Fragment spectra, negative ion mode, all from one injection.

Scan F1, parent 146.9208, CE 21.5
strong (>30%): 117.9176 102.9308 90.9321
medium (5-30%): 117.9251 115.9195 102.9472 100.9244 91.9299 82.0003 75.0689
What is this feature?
Reads as inorganic or metal-containing ion. (p = 0.65) The spectrum may be mixed. It comes off at 32 s.

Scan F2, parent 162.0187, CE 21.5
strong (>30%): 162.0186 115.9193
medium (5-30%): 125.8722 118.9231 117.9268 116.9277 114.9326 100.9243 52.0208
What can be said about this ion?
Reads as inorganic or metal-containing ion. (p = 0.80). It comes off at 33 s.

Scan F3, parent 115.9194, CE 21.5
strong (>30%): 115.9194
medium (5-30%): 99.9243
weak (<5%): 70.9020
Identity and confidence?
Reads as inorganic or metal-containing ion. A better scan would help confirm this. (p = 0.78). It comes off at 33 s.

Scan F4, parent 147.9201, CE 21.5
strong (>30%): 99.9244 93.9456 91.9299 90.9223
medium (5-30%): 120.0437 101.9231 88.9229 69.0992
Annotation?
Reads as inorganic or metal-containing ion. (p = 0.80). It comes off at 34 s.

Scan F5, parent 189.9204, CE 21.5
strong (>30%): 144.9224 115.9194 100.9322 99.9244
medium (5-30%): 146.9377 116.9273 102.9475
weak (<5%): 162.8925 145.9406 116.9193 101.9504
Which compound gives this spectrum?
Reads as inorganic or metal-containing ion. (p = 0.80). It comes off at 34 s.

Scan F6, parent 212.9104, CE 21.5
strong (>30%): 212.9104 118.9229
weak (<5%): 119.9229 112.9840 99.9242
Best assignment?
Reads as inorganic or metal-containing ion. (p = 0.80). It comes off at 35 s.

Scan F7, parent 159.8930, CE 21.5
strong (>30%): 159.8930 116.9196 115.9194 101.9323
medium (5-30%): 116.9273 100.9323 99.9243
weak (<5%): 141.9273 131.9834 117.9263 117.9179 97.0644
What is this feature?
Reads as inorganic or metal-containing ion. (p = 0.80) The spectrum may be mixed. It comes off at 35 s.

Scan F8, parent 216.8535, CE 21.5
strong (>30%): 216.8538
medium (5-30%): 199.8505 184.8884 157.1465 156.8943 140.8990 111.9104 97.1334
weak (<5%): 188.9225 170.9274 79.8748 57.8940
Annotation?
Reads as inorganic or metal-containing ion. (p = 0.65). It comes off at 36 s.

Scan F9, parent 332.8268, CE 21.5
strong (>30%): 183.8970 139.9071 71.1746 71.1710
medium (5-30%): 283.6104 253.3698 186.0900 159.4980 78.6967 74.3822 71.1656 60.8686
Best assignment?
Reads as inorganic or metal-containing ion. A better scan would help confirm this. (p = 0.78). It comes off at 37 s.

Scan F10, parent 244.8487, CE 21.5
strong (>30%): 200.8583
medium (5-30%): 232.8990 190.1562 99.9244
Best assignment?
Reads as inorganic or metal-containing ion. (p = 0.65). It comes off at 38 s.

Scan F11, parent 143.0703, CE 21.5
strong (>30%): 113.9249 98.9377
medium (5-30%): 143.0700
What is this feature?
Reads as inorganic or metal-containing ion. (p = 0.80) The spectrum may be mixed. It comes off at 38 s.

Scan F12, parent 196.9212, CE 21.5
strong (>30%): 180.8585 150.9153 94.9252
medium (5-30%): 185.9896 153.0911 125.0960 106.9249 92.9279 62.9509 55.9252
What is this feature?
Reads as inorganic or metal-containing ion. A better scan would help confirm this. (p = 0.78). It comes off at 38 s.

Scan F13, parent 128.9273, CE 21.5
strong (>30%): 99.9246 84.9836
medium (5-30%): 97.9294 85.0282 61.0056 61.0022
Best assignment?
Reads as inorganic or metal-containing ion. A better scan would help confirm this. (p = 0.78) The spectrum may be mixed. It comes off at 39 s.

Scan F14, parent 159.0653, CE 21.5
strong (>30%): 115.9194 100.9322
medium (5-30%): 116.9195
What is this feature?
Reads as inorganic or metal-containing ion. (p = 0.80) The spectrum may be mixed. It comes off at 40 s.

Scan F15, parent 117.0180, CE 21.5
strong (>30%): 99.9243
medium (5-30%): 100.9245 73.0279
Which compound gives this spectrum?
Reads as inorganic or metal-containing ion. (p = 0.80) The spectrum may be mixed. It comes off at 40 s.

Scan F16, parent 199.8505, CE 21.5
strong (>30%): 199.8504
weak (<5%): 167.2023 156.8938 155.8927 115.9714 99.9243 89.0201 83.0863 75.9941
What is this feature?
Reads as inorganic or metal-containing ion. (p = 0.80). It comes off at 41 s.

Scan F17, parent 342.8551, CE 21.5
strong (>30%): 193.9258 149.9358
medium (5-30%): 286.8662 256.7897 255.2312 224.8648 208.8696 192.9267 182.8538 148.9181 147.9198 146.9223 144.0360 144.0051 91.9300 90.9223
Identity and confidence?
Reads as inorganic or metal-containing ion. (p = 0.80). It comes off at 41 s.

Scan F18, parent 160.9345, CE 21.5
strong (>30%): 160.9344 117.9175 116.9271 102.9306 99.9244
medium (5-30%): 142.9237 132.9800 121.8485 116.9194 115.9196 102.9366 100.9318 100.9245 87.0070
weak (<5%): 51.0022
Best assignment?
Reads as inorganic or metal-containing ion. (p = 0.80) The spectrum may be mixed. It comes off at 41 s.

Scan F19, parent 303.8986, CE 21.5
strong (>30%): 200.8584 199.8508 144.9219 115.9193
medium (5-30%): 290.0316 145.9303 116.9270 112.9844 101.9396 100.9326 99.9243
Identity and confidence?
Reads as inorganic or metal-containing ion. (p = 0.80). It comes off at 41 s.

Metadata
Organism or sample type: Solanum lycopersicum
Instrument: Thermo Q Exactive Plus Orbitrap
Run details: treatment: hypoxia (48 h waterlogging); extract: isopropanol/chloroform/methanol lipid extraction; material: roots; method: C30 reversed phase, negative mode; strain: Moneymaker; chromatography: Reversed phase; Thermo Accucore C30 (150 x 2.1mm,2.6um)
Data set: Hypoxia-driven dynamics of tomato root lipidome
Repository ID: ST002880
